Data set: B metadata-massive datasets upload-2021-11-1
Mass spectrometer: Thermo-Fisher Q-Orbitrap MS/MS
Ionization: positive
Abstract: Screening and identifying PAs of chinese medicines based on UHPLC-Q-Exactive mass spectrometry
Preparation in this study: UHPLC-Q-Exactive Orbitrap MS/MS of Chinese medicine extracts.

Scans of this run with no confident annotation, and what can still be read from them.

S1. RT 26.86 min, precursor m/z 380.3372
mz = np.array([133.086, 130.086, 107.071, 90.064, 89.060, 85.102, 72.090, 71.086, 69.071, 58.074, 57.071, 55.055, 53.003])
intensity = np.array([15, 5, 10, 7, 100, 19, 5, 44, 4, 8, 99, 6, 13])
annotation = ["", "", "C4H11O3+", "", "", "C6H13+", "", "C5H11+", "C5H9+", "", "C4H9+", "C4H7+", "C3HO+"]
Annotation: Tentatively 3,6,9,12-Tetraoxatetracosan-1-ol, CCCCCCCCCCCCOCCOCCOCCOCCO or a related isomer (C20H42O5, [M+NH4]+). Class: Organooxygen compounds. Estimated probability 0.65.
Chance of each structure for C20H42O5 [M+NH4]+: 0.65 3,6,9,12-Tetraoxatetracosan-1-ol, CCCCCCCCCCCCOCCOCCOCCOCCO | 0.03 2-[2-[2-[2-(10-methylundecoxy)ethoxy]ethoxy]ethoxy]ethanol, CC(C)CCCCCCCCCOCCOCCOCCOCCO | 0.32 none of these

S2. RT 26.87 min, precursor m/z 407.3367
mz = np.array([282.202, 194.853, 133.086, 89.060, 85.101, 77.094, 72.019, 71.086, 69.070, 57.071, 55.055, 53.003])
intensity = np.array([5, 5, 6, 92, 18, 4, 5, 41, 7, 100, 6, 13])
annotation = ["", "", "", "", "C6H13+", "", "", "C5H11+", "C5H9+", "C4H9+", "C4H7+", "C3HO+"]
Annotation: [M+H]+ of C22H46O6; probably Laureth-5, CCCCCCCCCCCCOCCOCCOCCOCCOCCO or a near isomer. Class: Organooxygen compounds. Estimated probability 0.87.
Chance of each structure for C22H46O6 [M+H]+: 0.87 Laureth-5, CCCCCCCCCCCCOCCOCCOCCOCCOCCO | 0.13 none of these

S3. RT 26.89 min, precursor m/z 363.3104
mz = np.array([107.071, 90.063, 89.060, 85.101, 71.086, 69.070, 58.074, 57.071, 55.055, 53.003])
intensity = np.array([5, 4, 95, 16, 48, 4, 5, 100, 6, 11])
annotation = ["C4H11O3+", "", "", "C6H13+", "C5H11+", "C5H9+", "", "C4H9+", "C4H7+", "C3HO+"]
Annotation: [M+H]+ of C20H42O5; probably 3,6,9,12-Tetraoxatetracosan-1-ol, CCCCCCCCCCCCOCCOCCOCCOCCO or a near isomer. Class: Organooxygen compounds. Estimated probability 0.87.
Chance of each structure for C20H42O5 [M+H]+: 0.87 3,6,9,12-Tetraoxatetracosan-1-ol, CCCCCCCCCCCCOCCOCCOCCOCCO | 0.13 none of these

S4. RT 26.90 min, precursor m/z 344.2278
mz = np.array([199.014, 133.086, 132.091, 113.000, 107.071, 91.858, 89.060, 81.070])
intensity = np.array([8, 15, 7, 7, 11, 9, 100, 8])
annotation = ["", "C6H13O3+", "", "", "C4H11O3+", "", "C4H9O2+", "C6H9+"]
Annotation: Likely heptaethylene glycol, OCCOCCOCCOCCOCCOCCOCCO (C14H30O8, [M+NH4]+). Class: Organooxygen compounds. Estimated probability 0.87.
Chance of each structure for C14H30O8 [M+NH4]+: 0.87 heptaethylene glycol, OCCOCCOCCOCCOCCOCCOCCO | 0.13 none of these

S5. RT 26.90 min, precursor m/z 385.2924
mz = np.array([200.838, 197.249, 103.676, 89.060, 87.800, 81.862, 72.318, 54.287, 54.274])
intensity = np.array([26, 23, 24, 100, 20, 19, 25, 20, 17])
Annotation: Composition C20H42NaO5+; not identified further. This ion alone may not settle the call. Much of the strong signal is not assigned to this ion.

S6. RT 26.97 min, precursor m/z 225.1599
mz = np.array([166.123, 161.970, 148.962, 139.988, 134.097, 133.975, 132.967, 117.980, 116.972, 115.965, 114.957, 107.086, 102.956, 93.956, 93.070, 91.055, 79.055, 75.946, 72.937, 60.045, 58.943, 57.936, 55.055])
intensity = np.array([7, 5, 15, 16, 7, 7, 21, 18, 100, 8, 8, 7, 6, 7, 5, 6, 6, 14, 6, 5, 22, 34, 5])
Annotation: Low-mass fragments fit 166.123 C10H16NO+, 134.097 C9H12N+, 107.086 C8H11+, 93.070 C7H9+, 91.055 C7H7+, 79.055 C6H7+, 60.045 C2H6NO+. No confident formula. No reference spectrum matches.

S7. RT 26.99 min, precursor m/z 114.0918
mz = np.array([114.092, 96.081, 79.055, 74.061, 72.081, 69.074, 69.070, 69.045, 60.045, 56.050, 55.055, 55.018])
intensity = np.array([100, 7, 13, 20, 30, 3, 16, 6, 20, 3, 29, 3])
annotation = ["C6H12NO+ (precursor)", "C6H10N+ loss of H2O", "C6H7+ loss of H2O + NH3", "C3H8NO+ loss of C3H4", "C4H10N+ loss of C2H2O", "", "C5H9+ loss of CH3NO", "", "C2H6NO+ loss of C4H6", "C3H6N+ loss of C3H6O", "C4H7+ loss of C2H5NO", "C3H3O+ loss of C3H9N"]
Annotation: Tentatively Caprolactam, OC1=NCCCCC1 (C6H11NO, [M+H]+). Estimated probability 0.50.
Chance of each structure: 0.50 Caprolactam, OC1=NCCCCC1 as [M+H]+ | 0.05 beta-Homovaline, CC(C)C(N)CC(=O)O as [M+H-H2O]+ | 0.45 none of these

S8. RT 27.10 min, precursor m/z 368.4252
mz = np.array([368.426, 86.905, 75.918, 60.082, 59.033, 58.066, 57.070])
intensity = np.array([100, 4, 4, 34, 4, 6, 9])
annotation = ["C25H54N+ (precursor)", "", "", "C3H10N+", "", "C3H8N+", "C4H9+"]
Annotation: [M]+ of C25H54N; probably docosyl(trimethyl)azanium, CCCCCCCCCCCCCCCCCCCCCC[N+](C)(C)C or a near isomer. Class: Organonitrogen compounds. Estimated probability 0.75.
Chance of each structure for C25H54N [M]+: 0.75 docosyl(trimethyl)azanium, CCCCCCCCCCCCCCCCCCCCCC[N+](C)(C)C | 0.25 none of these

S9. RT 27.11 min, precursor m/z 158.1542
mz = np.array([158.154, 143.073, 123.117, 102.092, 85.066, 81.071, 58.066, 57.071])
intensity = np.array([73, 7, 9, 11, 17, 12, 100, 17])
annotation = ["C9H20NO+ (precursor)", "", "C9H15+ loss of H2O + NH3", "C5H12NO+ loss of C4H8", "C5H9O+ loss of C4H11N", "C6H9+ loss of C3H11NO", "C3H8N+ loss of C6H12O", "C4H9+ loss of C5H11NO"]
Annotation: Likely 2,2,6,6-Tetramethyl-4-piperidinol, CC1(C)CC(O)CC(C)(C)N1 (C9H19NO, [M+H]+). Estimated probability 0.76.
Chance of each structure for C9H19NO [M+H]+: 0.76 2,2,6,6-Tetramethyl-4-piperidinol, CC1(C)CC(O)CC(C)(C)N1 | 0.24 none of these

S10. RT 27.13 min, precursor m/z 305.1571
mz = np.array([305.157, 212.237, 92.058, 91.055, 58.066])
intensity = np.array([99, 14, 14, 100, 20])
annotation = ["C12H26NaO7+ (precursor)", "", "", "C7H7+", ""]
Annotation: Likely Hexaethylene glycol, OCCOCCOCCOCCOCCOCCO (C12H26O7, [M+Na]+). Class: Organooxygen compounds. This ion alone may not settle the call. Estimated probability 0.81.

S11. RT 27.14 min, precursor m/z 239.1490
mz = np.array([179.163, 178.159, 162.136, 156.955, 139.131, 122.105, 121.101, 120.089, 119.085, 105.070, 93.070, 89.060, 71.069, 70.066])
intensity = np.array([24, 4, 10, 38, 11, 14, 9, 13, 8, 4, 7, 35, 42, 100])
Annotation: Low-mass fragments fit 89.060 C4H9O2+. No confident formula. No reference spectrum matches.

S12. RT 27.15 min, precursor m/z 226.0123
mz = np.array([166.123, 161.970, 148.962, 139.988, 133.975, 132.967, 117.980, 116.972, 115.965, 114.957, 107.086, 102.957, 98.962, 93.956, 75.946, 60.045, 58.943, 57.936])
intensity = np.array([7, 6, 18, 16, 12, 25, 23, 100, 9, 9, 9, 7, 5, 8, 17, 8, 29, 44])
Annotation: Likely inorganic or metal-containing ion. Estimated probability 0.80.

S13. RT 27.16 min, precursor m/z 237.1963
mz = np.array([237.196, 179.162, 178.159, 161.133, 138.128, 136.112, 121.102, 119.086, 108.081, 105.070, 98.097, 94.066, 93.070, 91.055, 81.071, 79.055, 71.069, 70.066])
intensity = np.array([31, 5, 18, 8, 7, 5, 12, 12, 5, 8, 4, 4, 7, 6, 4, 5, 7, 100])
annotation = ["C14H25N2O+ (precursor)", "", "C12H20N+ loss of C2H5NO", "C12H17+ loss of C2H8N2O", "C9H16N+ loss of C5H9NO", "C9H14N+ loss of C5H11NO", "C9H13+ loss of C5H12N2O", "C9H11+ loss of C5H14N2O", "C7H10N+ loss of C7H15NO", "C8H9+ loss of C6H16N2O", "C6H12N+ loss of C8H13NO", "C6H8N+ loss of C8H17NO", "C7H9+ loss of C7H16N2O", "C7H7+ loss of C7H18N2O", "C6H9+ loss of C8H16N2O", "C6H7+ loss of C8H18N2O", "", "C4H8N+ loss of C10H17NO"]
Annotation: Ion C14H25N2O+, likely [M+H]+ of C14H24N2O; structure open. Estimated probability 0.76.

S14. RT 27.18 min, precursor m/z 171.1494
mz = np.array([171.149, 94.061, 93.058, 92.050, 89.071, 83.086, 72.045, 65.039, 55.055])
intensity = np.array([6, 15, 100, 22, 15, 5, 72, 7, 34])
annotation = ["C9H19N2O+ (precursor)", "", "C6H7N+•", "C6H6N+ loss of C3H13NO", "C3H9N2O+ loss of C6H10", "C6H11+ loss of C3H8N2O", "C3H6NO+ loss of C6H13N", "C5H5+ loss of C4H14N2O", "C4H7+ loss of C5H12N2O"]
Annotation: Ion C9H19N2O+, likely [M+H]+ of C9H18N2O; structure open. Estimated probability 0.88.
Chance of each structure for C9H18N2O [M+H]+: 0.35 3-Cyclohexyl-1,1-dimethylurea, CN(C)C(=O)NC1CCCCC1 | 0.65 none of these

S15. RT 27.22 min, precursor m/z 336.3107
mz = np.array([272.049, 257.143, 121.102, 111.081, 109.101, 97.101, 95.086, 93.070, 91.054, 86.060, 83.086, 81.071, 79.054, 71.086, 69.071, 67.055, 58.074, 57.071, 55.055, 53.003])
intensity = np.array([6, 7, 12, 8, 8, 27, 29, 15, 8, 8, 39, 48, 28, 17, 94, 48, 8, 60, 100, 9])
annotation = ["", "", "C9H13+", "C7H11O+", "C8H13+", "C7H13+", "C7H11+", "C7H9+", "C7H7+", "", "C6H11+", "C6H9+", "C6H7+", "C5H11+", "C5H9+", "C5H7+", "", "C4H9+", "C4H7+", "C3HO+"]
Annotation: Ion C18H42NO4+, likely [M+NH4]+ of C18H38O4; structure open. Estimated probability 0.72.

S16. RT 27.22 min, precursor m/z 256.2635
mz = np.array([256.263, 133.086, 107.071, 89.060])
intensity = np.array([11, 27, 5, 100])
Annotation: No confident formula. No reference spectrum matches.
